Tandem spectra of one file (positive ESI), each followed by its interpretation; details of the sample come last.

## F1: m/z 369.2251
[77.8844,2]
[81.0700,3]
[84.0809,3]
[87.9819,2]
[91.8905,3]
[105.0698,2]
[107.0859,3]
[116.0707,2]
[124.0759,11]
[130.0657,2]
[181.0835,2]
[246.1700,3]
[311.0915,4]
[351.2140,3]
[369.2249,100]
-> Mass differences fit H2O to 351.2140. Low-mass fragments fit 124.0759 C7H10NO+, 116.0707 C5H10NO2+, 107.0859 C8H11+, 84.0809 C5H10N+, 81.0700 C6H9+. No formula scored well. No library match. tR 3.3 min.

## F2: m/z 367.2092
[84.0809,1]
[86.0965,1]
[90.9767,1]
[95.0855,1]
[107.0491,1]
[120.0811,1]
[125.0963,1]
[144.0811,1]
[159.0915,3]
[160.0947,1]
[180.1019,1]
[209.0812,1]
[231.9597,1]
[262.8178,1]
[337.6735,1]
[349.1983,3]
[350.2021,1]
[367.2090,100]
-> Mass differences fit H2O to 349.1983. Low-mass fragments fit 159.0915 C10H11N2+, 144.0811 C10H10N+, 107.0491 C7H7O+, 86.0965 C5H12N+, 84.0809 C5H10N+. Tentative formulas, best first: C16H27N6O4+ 0.69. The first would be C16H26N6O4 as [M+H]+. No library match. tR 3.3 min.

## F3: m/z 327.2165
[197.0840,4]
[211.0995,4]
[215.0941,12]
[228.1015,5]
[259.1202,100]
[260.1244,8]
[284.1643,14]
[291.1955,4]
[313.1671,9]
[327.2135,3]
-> The ion is C18H31O5+. This scan alone may not settle the call. Some main peaks are unassigned, so the spectrum may be mixed. tR 3.4 min.

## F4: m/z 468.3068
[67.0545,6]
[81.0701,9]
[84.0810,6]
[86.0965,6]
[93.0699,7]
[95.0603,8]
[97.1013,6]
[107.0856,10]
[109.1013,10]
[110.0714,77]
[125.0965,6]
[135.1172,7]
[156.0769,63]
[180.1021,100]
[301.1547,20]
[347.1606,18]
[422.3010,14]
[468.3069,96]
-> Mass differences fit CH2O2 to 422.3010. Fragments: 180.1021 C10H14NO2+, 156.0769 C6H10N3O2+, 110.0714 C5H8N3+. Tentative composition C24H42N3O6+. tR 3.4 min.

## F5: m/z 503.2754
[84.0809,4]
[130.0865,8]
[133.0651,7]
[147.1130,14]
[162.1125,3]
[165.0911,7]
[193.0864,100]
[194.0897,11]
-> Tentative formulas, best first: C27H39N2O7+ 0.62. If C27H39N2O7+: fragments: 193.0864 C11H13O3+, 165.0911 C10H13O2+, 147.1130 C6H15N2O2+, 130.0865 C6H12NO2+. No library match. tR 3.4 min.

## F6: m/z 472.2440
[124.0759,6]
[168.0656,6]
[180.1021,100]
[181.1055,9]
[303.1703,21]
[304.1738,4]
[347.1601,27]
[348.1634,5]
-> Low-mass fragments fit 168.0656 C8H10NO3+, 124.0759 C7H10NO+. Tentative formulas, best first: C25H34N3O6+ 0.42. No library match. tR 3.4 min.

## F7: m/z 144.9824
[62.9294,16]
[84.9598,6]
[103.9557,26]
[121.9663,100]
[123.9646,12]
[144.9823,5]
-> Reads as inorganic or metal-containing ion. tR 3.4 min.

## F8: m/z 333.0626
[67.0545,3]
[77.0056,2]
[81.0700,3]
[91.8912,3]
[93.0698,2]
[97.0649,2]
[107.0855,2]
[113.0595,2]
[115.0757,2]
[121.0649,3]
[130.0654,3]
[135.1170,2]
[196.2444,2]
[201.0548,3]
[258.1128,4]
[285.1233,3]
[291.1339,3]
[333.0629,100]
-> The ion is C12H14N4NaO4S+. Another ion of the same compound would help confirm this. tR 3.4 min.

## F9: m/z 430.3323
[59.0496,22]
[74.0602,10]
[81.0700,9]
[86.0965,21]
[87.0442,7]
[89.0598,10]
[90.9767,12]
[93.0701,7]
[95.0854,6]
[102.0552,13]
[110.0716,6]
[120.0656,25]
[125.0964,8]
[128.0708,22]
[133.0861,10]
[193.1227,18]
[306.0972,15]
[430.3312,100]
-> Assigned ions: 128.0708 C6H10NO2+, 120.0656 C4H10NO3+, 59.0496 C3H7O+. Tentative composition C27H44NO3+. tR 3.5 min.

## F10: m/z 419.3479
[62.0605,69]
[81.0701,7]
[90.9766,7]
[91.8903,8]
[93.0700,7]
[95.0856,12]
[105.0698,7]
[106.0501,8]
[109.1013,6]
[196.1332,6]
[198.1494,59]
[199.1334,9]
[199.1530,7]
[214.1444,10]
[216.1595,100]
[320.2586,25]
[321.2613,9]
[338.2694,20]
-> Low-mass fragments fit 106.0501 C3H8NO3+, 95.0856 C7H11+, 93.0700 C7H9+, 81.0701 C6H9+, 62.0605 C2H8NO+. Tentative formulas, best first: C22H47N2O5+ 0.27. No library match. tR 3.5 min.

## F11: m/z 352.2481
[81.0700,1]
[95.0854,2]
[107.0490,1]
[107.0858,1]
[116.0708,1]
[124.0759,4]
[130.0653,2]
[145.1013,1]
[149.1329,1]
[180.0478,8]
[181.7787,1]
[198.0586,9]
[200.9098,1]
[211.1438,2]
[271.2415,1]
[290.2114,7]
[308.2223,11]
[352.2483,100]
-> Tentative composition C20H34NO4+. This scan alone may not settle the call. tR 3.5 min.

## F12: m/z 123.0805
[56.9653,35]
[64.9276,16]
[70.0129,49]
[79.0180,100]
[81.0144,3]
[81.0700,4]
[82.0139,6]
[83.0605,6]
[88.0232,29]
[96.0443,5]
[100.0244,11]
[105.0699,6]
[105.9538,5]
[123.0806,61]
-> Likely formula C8H10O ([M+H]+, ion C8H11O+). tR 3.5 min.

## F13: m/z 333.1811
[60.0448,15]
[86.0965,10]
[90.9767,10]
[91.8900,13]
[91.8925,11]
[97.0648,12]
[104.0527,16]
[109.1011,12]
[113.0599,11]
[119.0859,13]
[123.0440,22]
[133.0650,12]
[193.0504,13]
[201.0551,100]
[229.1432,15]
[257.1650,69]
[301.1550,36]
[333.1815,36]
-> Mass differences fit CH4O to 301.1550. Tentative composition C18H25N2O4+. tR 3.5 min.

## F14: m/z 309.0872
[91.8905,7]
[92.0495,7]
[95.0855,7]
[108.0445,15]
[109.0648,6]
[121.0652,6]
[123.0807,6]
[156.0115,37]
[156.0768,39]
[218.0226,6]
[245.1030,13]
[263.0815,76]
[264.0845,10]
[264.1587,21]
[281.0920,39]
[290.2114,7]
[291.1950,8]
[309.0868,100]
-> Mass differences fit CO to 281.0920, CH2O2 to 263.0815. Low-mass fragments fit 156.0768 C6H10N3O2+, 109.0648 C7H9O+, 108.0445 C6H6NO+, 95.0855 C7H11+, 92.0495 C6H6N+. No formula scored well. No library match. tR 3.5 min.

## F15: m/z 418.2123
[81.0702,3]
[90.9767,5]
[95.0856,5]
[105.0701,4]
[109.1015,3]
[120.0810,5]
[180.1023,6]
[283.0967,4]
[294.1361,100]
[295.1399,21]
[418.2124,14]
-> Low-mass fragments fit 120.0810 C8H10N+, 95.0856 C7H11+. Tentative formulas, best first: C25H28N3O3+ 0.39. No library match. tR 3.5 min.

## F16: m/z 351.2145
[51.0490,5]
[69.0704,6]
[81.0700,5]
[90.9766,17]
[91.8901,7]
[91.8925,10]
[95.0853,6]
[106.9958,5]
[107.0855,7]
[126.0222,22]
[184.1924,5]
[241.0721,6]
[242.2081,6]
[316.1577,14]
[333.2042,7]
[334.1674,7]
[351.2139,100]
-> Mass differences fit H2O to 333.2042. Low-mass fragments fit 107.0855 C8H11+, 95.0853 C7H11+, 81.0700 C6H9+, 69.0704 C5H9+. No formula scored well. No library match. tR 3.5 min.

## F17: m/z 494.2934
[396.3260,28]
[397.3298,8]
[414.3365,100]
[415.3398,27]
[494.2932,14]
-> Mass differences fit SO3 to 414.3365. Likely formula C27H43NO5S ([M+H]+, ion C27H44NO5S+). tR 3.5 min.

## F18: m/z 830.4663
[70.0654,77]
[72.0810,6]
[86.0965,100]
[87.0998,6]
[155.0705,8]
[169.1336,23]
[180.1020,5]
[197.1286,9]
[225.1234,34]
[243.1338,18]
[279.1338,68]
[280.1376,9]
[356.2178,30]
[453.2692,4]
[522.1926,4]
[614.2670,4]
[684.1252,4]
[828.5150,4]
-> Likely formula C41H63N7O11 ([M+H]+, ion C41H64N7O11+). tR 3.5 min.

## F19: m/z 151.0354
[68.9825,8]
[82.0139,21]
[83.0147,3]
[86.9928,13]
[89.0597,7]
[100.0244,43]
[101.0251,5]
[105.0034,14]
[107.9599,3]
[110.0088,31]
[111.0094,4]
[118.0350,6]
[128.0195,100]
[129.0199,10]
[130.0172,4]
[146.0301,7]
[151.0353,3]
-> Reads as magnesium adduct ion (MgC5H7N2O2+). tR 3.6 min.

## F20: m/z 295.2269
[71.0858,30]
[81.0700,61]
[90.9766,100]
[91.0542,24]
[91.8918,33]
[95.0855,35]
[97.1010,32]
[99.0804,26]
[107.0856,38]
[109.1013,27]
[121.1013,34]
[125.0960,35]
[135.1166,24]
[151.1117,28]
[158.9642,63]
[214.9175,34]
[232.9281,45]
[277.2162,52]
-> Mass differences fit H2O to 277.2162. Likely formula C18H30O3 ([M+H]+, ion C18H31O3+). tR 3.6 min.

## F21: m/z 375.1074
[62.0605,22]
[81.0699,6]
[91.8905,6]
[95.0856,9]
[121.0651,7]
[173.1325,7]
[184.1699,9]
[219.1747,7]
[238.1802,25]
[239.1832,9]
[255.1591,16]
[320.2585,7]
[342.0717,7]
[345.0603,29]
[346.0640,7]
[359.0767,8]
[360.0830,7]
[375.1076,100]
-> Tentative composition C19H19O8+. tR 3.6 min.

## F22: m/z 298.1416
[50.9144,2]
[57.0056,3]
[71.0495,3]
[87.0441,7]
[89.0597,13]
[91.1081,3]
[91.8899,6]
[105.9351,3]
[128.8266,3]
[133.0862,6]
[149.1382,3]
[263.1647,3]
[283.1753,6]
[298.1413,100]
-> The ion is C16H21NNaO3+. Another ion of the same compound would help confirm this. tR 3.6 min.

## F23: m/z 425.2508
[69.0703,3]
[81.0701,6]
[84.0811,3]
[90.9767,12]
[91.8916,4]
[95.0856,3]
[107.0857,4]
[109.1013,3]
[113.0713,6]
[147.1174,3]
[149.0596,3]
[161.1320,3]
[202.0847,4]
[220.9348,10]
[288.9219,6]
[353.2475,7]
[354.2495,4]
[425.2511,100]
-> Low-mass fragments fit 147.1174 C11H15+, 113.0713 C5H9N2O+, 107.0857 C8H11+, 95.0856 C7H11+, 81.0701 C6H9+. No formula scored well. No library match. tR 3.6 min.

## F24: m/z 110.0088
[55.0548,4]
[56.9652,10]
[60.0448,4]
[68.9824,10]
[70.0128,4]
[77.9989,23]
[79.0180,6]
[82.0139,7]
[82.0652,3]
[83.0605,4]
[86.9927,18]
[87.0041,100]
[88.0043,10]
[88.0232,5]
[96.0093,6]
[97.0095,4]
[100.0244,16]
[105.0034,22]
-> Reads as magnesium adduct ion (MgC3H4NO2+). tR 3.6 min.

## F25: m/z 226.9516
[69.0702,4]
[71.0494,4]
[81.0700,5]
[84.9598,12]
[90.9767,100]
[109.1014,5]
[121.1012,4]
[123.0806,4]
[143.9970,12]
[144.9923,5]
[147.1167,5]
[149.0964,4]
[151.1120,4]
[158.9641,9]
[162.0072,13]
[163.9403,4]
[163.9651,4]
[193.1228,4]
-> Reads as inorganic or metal-containing ion. tR 3.7 min.

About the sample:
Organism or sample type: Homo sapiens
MS platform: Q Exactive
Study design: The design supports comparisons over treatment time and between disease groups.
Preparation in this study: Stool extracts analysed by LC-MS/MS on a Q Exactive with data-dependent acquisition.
Time: week 1
Material: feces
Clinical group: inflammatory bowel disease
Title: Untargeted Metabolomics Samples UCSD
